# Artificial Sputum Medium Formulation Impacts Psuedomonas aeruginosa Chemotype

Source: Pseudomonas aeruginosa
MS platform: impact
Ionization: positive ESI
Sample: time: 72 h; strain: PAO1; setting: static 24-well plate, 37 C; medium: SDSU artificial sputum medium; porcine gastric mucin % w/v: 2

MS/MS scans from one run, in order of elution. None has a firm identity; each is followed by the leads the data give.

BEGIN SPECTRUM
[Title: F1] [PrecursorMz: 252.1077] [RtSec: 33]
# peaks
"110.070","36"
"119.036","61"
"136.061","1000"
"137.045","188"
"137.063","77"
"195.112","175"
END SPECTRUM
Tentatively Deoxyadenosine, Nc1ncnc2c1ncn2C1CC(O)C(CO)O1 (C10H13N5O3, [M+H]+). Estimated probability 0.59.
Peaks:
136.061 C5H6N5+
137.045 C5H5N4O+
195.112 C8H13N5O+•
Ranked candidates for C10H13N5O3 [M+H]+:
Deoxyadenosine, Nc1ncnc2c1ncn2C1CC(O)C(CO)O1 (0.59)
5'-deoxyadenosine, CC1OC(n2cnc3c(N)ncnc32)C(O)C1O (0.04)
cordycepin, Nc1ncnc2c1ncn2C1OC(CO)CC1O (0.04)
something else (0.33)

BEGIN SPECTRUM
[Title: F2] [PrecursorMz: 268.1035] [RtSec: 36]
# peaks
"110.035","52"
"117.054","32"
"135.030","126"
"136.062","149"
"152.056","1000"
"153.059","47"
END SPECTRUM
Tentatively 2'-Deoxyguanosine, N=c1nc(O)c2ncn(C3CC(O)C(CO)O3)c2[nH]1 (C10H13N5O4, [M+H]+). Class: Purine nucleosides. Estimated probability 0.58.
Peaks:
110.035 C4H4N3O+
135.030 C5H3N4O+
136.062 C5H6N5+
152.056 C5H6N5O+
Ranked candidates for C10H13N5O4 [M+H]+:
2'-Deoxyguanosine, N=c1nc(O)c2ncn(C3CC(O)C(CO)O3)c2[nH]1 (0.58)
something else (0.42)

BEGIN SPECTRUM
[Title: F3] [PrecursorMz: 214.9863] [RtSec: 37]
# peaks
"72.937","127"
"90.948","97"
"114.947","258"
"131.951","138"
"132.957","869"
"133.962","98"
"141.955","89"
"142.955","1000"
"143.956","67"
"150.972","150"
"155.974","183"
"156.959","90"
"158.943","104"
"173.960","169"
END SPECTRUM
Likely inorganic or metal-containing ion. Estimated probability 0.80.

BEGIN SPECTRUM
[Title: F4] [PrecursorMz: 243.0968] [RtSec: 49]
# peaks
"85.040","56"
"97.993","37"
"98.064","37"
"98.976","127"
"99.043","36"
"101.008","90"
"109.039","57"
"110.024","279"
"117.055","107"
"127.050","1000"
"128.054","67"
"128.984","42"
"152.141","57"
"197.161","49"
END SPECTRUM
[M+H]+ of C10H14N2O5; probably 5-Methyl-3-deoxyuridine, Cc1cn(C2OC(CO)CC2O)c(=O)[nH]c1=O or a near isomer. Class: Pyrimidine nucleosides. Estimated probability 0.72.
Peaks:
85.040 C3H5N2O+
109.039 C5H5N2O+
110.024 C5H4NO2+
117.055 C5H9O3+
127.050 C5H7N2O2+
Ranked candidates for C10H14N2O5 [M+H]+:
Thymidine, Cc1cn(C2CC(O)C(CO)O2)c(=O)[nH]c1=O (0.30)
Cc1cn(C2CCOC(CO)O2)c(=O)[nH]c1=O (0.12)
5-Methyl-3-deoxyuridine, Cc1cn(C2OC(CO)CC2O)c(=O)[nH]c1=O (0.06)
Cc1cn(C2OCC(O)C2CO)c(=O)nc1O (0.04)
COC1CC(O)C(n2cc(C)c(=O)[nH]c2=O)O1 (0.03)
something else (0.45)

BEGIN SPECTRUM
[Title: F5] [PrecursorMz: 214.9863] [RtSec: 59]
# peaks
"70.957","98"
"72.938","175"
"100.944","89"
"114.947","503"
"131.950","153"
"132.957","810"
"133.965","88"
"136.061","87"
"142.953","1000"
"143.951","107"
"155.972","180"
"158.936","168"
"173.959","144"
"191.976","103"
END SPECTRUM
Likely inorganic or metal-containing ion. Estimated probability 0.80.

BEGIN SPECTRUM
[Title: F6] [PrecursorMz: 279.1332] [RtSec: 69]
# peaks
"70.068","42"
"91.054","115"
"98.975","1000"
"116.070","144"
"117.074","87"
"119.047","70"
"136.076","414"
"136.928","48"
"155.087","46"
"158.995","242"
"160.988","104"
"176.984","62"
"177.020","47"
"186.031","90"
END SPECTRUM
Composition C14H19N2O4+; not identified further. Much of the strong signal is not assigned to this ion.

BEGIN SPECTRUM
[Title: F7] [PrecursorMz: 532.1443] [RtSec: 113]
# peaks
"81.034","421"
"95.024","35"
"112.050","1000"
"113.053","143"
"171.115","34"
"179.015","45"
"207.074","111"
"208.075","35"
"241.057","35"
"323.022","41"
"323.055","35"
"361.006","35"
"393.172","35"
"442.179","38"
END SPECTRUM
C19H27N5O11P+; most likely C19H26N5O11P as [M+H]+. No structure assigned. This scan alone may not settle the call. Estimated probability 0.79.
Peaks:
112.050 C4H6N3O+
Ranked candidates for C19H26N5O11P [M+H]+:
Cc1cn(C2CC(O)C(COP(=O)(O)OC3CC(n4ccc(N)nc4=O)OC3CO)O2)c(=O)[nH]c1=O (0.23)
Cc1cn(C2CC(OP(=O)(O)OCC3OC(n4ccc(N)nc4=O)CC3O)C(CO)O2)c(=O)[nH]c1=O (0.22)
something else (0.55)

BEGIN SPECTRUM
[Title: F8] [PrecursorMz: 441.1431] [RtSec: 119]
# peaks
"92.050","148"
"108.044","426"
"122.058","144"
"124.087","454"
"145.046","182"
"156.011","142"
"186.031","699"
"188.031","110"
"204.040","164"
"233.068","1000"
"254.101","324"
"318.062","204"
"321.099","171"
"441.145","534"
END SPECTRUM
No confident match or formula.

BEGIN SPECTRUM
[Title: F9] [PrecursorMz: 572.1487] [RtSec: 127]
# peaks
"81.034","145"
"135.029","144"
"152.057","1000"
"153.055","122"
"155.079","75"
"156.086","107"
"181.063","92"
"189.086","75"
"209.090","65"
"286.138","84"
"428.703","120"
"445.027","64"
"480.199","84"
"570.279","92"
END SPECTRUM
Best ion formula, uncertain: C20H27N7O11P+. Estimated probability 0.58.
Peaks:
81.034 C5H5O+
Ranked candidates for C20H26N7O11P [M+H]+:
Cc1cn(C2CC(OP(=O)(O)OCC3OC(n4cnc5c(=O)[nH]c(N)nc54)CC3O)C(CO)O2)c(=O)[nH]c1=O (0.22)
Cc1cn(C2CC(O)C(COP(=O)(O)OC3CC(n4cnc5c(=O)[nH]c(N)nc54)OC3CO)O2)c(=O)[nH]c1=O (0.05)
Cc1cn(C2CC(CO)C(OP(=O)(O)OCC3OC(n4cnc5c(=O)[nH]c(N)nc54)CC3O)O2)c(=O)[nH]c1=O (0.05)
something else (0.68)

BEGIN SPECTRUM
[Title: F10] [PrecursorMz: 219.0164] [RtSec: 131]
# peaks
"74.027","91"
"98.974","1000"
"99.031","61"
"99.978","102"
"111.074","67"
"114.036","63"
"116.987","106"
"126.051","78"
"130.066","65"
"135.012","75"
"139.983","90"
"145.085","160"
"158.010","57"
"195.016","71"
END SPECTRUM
Likely inorganic or metal-containing ion. Estimated probability 0.80.

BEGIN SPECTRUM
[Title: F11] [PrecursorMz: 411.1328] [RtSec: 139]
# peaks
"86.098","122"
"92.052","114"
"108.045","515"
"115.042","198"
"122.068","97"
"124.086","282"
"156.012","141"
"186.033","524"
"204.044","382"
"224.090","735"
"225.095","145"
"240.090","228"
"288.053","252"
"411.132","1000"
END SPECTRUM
C17H23N4O6S+; most likely C17H22N4O6S as [M+H]+. No structure assigned. Estimated probability 0.81.
Peaks:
92.052 C3H10NS+
108.045 C6H6NO+
115.042 C8H5N+•
124.086 C6H10N3+
224.090 C11H14NO4+
240.090 C8H18NO5S+
288.053 C11H14NO6S+
411.132 precursor
Ranked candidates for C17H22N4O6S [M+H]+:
Cc1cc(C)nc(NS(=O)(=O)c2ccc(NC3OCC(O)C(O)C3O)cc2)n1 (in silico) (0.17)
something else (0.83)

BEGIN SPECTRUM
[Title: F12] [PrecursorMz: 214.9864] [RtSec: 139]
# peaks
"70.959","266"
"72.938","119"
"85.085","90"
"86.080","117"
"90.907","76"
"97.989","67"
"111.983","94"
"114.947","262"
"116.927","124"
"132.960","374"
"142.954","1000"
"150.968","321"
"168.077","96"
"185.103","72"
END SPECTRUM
Likely inorganic or metal-containing ion. Estimated probability 0.80.

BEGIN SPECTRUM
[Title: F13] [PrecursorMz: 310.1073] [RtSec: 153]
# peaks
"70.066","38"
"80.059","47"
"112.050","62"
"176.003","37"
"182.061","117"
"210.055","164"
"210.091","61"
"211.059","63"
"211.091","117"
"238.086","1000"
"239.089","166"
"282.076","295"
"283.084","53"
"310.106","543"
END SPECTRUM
C18H16NO4+; most likely C18H15NO4 as [M+H]+. No structure assigned. This scan alone may not settle the call. Estimated probability 0.73.
Peaks:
210.055 C13H8NO2+
210.091 C14H12NO+
238.086 C15H12NO2+ (C3H4O2 lost)
310.106 precursor

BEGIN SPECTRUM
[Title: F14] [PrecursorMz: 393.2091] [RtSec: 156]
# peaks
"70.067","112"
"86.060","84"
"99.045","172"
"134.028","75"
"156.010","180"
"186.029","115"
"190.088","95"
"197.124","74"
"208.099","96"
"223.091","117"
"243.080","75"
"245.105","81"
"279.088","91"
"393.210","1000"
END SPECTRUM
Best ion formula, uncertain: C17H30N4NaO5+. The call may need more than this one scan.

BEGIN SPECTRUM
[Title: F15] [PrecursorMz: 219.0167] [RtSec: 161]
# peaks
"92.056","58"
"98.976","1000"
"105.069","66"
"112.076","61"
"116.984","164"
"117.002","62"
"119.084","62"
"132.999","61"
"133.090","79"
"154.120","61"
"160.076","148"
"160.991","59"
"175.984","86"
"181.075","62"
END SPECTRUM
Likely inorganic or metal-containing ion. This scan alone may not settle the call. Estimated probability 0.78.

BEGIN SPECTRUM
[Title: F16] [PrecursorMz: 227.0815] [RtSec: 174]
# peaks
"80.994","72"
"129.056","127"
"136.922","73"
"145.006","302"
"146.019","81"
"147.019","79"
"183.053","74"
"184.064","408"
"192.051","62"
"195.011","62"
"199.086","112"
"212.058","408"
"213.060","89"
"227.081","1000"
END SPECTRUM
Best ion formula, uncertain: C13H11N2O2+.

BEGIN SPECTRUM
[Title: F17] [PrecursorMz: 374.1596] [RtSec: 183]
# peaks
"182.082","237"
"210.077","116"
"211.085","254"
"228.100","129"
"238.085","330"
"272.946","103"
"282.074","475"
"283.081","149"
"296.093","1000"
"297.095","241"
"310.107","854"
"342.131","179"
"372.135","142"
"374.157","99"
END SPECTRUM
Best ion formula, uncertain: C20H24NO6+.

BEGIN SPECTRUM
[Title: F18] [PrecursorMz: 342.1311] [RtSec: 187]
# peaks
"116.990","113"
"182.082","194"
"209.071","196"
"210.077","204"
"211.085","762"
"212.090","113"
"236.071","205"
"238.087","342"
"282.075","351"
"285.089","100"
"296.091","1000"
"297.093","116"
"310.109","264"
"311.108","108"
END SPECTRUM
Best ion formula, uncertain: C19H20NO5+.

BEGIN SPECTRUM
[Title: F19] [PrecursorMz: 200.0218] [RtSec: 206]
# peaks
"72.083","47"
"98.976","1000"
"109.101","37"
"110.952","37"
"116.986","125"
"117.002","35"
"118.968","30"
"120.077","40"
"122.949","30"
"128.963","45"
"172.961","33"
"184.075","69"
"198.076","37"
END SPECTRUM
Likely inorganic or metal-containing ion. Estimated probability 0.80.

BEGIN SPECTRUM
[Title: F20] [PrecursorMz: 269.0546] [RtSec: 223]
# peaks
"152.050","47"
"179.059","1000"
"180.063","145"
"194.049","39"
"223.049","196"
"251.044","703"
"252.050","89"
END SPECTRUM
[M+H]+ of C14H8N2O4, probably Phenazine-1,6-dicarboxylic acid, O=C(O)c1cccc2nc3c(C(=O)O)cccc3nc12. Class: Diazanaphthalenes. Estimated probability 0.78.
Peaks:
179.059 C12H7N2+ (C2H2O4 lost)
223.049 C13H7N2O2+ (CH2O2 lost)
Ranked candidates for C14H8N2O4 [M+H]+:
Phenazine-1,6-dicarboxylic acid, O=C(O)c1cccc2nc3c(C(=O)O)cccc3nc12 (0.78)
something else (0.22)

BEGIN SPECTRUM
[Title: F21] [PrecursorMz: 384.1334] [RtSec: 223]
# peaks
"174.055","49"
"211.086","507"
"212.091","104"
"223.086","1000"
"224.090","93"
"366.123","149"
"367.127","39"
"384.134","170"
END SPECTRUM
Best ion formula, uncertain: C23H18N3O3+. This scan alone may not settle the call. Estimated probability 0.62.
Peaks:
174.055 C10H8NO2+
211.086 C13H11N2O+
223.086 C14H11N2O+
366.123 C23H16N3O2+ (H2O lost)
384.134 precursor

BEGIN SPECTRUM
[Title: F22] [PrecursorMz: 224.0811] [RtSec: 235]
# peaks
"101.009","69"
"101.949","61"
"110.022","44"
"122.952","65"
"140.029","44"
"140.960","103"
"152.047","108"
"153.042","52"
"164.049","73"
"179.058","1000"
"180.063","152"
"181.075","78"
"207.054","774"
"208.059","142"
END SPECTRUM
[M+H]+ of C13H9N3O, probably phenazine-1-carboxamide, NC(=O)c1cccc2nc3ccccc3nc12. This scan alone may not settle the call. Estimated probability 0.73.
Peaks:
179.058 C12H7N2+ (CH3NO lost)
181.075 C12H9N2+ (HNCO lost)
207.054 C13H7N2O+ (NH3 lost)
Ranked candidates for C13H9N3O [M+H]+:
phenazine-1-carboxamide, NC(=O)c1cccc2nc3ccccc3nc12 (0.73)
something else (0.27)

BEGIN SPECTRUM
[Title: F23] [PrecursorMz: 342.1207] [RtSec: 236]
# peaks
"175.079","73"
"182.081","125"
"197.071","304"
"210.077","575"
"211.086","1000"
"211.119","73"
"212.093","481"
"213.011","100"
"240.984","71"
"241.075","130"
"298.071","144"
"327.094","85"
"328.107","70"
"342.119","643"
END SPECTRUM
Ranked ion formulas (unconfirmed): C12H24NO8S+ (score 0.15, explains 72%).

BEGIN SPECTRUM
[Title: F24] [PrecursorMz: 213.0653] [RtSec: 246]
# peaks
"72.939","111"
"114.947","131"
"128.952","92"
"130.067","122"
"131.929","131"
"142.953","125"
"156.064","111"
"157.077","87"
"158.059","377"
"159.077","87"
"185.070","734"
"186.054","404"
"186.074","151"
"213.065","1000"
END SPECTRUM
Tentatively 2-Amino-3H-phenoxazin-3-one, Nc1cc2nc3ccccc3oc-2cc1=O (C12H8N2O2, [M+H]+). Class: Benzoxazines. Estimated probability 0.56.
Peaks:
158.059 C10H8NO+ (C2HNO lost)
185.070 C11H9N2O+ (CO lost)
186.054 C11H8NO2+ (HCN lost)
213.065 precursor
Ranked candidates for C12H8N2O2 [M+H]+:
2-Amino-3H-phenoxazin-3-one, Nc1cc2nc3ccccc3oc-2cc1=O (0.56)
6-aminophenoxazin-3-one, Nc1cccc2nc3ccc(=O)cc-3oc12 (0.09)
something else (0.35)

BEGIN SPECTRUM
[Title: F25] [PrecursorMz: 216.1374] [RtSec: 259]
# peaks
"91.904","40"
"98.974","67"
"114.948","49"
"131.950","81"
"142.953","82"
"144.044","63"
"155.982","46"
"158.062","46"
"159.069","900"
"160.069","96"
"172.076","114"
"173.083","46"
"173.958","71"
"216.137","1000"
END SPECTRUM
Composition C14H18NO+; not identified further. This scan alone may not settle the call.

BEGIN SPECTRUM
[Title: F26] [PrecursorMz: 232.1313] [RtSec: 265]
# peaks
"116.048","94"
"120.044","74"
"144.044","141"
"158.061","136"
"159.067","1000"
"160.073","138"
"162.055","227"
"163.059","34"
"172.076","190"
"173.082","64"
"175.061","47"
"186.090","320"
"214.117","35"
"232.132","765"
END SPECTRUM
Tentatively 1-hydroxy-2-pentylquinolin-4-one, CCCCCc1cc(=O)c2ccccc2n1O (C14H17NO2, [M+H]+). Class: Quinolines and derivatives. Estimated probability 0.58.
Peaks:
116.048 C8H6N+
120.044 C7H6NO+
144.044 C9H6NO+ (C5H12O lost)
159.067 C10H9NO+•
162.055 C9H8NO2+ (C5H10 lost)
186.090 C12H12NO+ (C2H6O lost)
232.132 precursor
Ranked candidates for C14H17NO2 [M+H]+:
1-hydroxy-2-pentylquinolin-4-one, CCCCCc1cc(=O)c2ccccc2n1O (0.58)
something else (0.42)

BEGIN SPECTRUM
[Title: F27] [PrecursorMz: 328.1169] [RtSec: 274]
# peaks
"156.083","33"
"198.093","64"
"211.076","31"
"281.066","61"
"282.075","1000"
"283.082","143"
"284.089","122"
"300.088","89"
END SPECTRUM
C18H18NO5+; most likely C18H17NO5 as [M+H]+. No structure assigned. Estimated probability 0.71.
Peaks:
282.075 C16H12NO4+ (C2H6O lost)
283.082 C16H13NO4+•
284.089 C16H14NO4+ (C2H4O lost)

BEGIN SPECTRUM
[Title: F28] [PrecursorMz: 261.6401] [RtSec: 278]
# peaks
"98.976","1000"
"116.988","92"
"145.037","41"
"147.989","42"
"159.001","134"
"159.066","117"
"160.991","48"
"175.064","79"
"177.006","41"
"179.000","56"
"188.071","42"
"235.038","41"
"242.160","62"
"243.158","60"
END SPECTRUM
Likely inorganic or metal-containing ion. This scan alone may not settle the call. Estimated probability 0.78.

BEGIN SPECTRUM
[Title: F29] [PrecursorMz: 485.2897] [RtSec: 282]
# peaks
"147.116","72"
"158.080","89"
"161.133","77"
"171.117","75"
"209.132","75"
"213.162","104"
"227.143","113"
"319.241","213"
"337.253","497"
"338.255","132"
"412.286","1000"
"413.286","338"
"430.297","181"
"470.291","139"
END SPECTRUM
Low-mass fragments fit 171.117 C13H15+, 161.133 C12H17+, 147.116 C11H15+.
